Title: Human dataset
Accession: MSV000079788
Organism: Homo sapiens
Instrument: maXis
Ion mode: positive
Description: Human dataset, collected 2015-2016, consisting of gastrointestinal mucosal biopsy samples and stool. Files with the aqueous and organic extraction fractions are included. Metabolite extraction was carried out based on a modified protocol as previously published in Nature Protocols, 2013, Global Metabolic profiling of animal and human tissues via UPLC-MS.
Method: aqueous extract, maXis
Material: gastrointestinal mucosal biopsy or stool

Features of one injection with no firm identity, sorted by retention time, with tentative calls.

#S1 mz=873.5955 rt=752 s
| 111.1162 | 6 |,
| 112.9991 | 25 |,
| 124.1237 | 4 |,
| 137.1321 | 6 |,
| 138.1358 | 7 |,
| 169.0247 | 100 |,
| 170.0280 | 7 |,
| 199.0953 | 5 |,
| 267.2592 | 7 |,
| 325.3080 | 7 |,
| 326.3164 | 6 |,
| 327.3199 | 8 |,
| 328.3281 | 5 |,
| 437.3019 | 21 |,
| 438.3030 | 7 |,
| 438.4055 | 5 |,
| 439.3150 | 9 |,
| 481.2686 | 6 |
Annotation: Small ions: 137.1321 C10H17+, 111.1162 C8H15+. No confident formula. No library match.

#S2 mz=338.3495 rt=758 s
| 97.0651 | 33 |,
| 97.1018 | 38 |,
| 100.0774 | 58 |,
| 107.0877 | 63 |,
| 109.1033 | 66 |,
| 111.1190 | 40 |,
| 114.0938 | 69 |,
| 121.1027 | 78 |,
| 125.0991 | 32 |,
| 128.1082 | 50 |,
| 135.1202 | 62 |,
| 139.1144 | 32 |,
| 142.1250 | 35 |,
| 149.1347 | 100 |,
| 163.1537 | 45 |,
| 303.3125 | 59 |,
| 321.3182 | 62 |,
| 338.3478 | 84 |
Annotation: Mass differences fit H2O + NH3 to 303.3125. Small ions: 97.1018 C7H13+, 97.0651 C6H9O+. No confident formula. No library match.

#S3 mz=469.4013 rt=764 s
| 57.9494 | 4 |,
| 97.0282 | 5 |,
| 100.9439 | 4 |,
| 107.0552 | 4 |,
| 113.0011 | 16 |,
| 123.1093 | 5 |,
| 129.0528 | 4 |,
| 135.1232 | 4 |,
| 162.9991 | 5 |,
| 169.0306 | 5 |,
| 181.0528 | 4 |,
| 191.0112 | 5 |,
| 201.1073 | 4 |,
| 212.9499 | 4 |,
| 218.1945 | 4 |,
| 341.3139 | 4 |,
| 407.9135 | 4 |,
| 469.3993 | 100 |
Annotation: No confident formula. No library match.

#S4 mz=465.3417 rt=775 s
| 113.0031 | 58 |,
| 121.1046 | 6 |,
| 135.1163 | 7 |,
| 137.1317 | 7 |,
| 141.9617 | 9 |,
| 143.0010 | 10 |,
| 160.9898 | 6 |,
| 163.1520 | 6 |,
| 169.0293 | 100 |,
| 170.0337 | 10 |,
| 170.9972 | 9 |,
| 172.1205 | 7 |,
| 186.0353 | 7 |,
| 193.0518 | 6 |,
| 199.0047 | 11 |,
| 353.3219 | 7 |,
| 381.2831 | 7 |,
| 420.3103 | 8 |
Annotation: Small ions: 137.1317 C10H17+, 135.1163 C10H15+. No confident formula. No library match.

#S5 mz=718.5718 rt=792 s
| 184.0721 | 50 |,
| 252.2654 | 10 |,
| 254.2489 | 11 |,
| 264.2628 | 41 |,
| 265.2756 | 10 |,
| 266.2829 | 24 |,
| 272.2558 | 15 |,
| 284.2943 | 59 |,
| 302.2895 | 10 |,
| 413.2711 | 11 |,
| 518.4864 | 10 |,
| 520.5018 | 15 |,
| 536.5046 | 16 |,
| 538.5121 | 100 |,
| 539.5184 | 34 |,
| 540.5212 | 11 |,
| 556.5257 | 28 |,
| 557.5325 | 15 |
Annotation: Probably PC O-32:1, C40H80NO7P, as [M+H]+. This scan alone may not settle the call.
Peak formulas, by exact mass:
- 184.0721: C5H15NO4P+
- 266.2829: C18H36N+
- 272.2558: C16H34NO2+
- 284.2943: C18H38NO+
- 536.5046: C34H66NO3+
- 556.5257: C34H70NO4+

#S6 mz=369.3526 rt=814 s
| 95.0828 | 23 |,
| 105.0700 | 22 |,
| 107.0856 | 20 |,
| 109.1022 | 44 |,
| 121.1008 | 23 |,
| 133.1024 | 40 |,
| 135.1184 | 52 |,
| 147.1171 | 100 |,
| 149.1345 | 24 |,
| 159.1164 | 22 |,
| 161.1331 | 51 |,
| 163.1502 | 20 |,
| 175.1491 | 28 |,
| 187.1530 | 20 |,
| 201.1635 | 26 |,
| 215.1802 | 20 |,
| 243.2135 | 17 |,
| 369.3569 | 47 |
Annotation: The ion is C27H45+. This scan alone may not settle the call.

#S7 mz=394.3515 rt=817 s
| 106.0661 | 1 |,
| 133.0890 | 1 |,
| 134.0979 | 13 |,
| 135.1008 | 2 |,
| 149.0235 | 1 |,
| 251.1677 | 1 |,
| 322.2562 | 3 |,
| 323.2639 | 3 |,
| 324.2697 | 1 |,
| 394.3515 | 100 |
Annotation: Ion formula probably C21H48NO5+. The call may need more than this one scan.

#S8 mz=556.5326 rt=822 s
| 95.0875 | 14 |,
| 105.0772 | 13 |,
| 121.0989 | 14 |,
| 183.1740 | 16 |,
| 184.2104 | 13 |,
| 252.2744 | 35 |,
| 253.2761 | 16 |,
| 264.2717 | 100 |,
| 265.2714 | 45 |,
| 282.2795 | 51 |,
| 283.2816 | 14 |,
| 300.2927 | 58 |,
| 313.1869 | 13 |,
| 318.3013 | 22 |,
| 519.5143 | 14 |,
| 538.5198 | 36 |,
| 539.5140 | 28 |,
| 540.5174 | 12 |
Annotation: Ion formula probably C34H70NO4+. Some main peaks are unassigned, so the spectrum may be mixed.

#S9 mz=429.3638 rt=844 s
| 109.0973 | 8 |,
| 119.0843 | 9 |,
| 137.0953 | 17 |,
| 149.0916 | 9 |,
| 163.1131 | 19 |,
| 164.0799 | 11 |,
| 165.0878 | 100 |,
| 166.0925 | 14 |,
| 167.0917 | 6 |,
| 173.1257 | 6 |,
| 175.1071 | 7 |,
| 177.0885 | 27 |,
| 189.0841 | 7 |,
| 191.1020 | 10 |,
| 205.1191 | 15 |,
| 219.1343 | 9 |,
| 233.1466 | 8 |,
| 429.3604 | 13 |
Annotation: Small ions: 149.0916 C5H13N2O3+. No confident formula. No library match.

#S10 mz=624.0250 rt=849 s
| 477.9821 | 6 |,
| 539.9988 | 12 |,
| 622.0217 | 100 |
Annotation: Reads as inorganic or metal-containing ion. This scan alone may not settle the call.

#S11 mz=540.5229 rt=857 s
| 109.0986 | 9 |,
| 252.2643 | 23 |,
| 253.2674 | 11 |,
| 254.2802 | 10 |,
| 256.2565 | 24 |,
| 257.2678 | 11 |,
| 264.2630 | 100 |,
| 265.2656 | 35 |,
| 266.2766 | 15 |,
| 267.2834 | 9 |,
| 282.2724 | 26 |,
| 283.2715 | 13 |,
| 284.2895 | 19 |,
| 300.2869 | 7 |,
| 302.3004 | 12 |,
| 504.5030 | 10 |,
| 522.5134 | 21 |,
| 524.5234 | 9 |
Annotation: Mass differences fit H2O to 522.5134. No confident formula. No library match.

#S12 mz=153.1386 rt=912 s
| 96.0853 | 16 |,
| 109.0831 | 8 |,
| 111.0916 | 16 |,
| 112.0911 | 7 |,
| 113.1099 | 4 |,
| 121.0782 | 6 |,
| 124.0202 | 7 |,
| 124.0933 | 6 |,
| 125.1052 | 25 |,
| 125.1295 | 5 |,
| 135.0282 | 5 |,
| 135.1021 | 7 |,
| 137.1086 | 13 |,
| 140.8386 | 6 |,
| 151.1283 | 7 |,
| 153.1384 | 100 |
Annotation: Ion formula probably C9H17N2+. This scan alone may not settle the call.
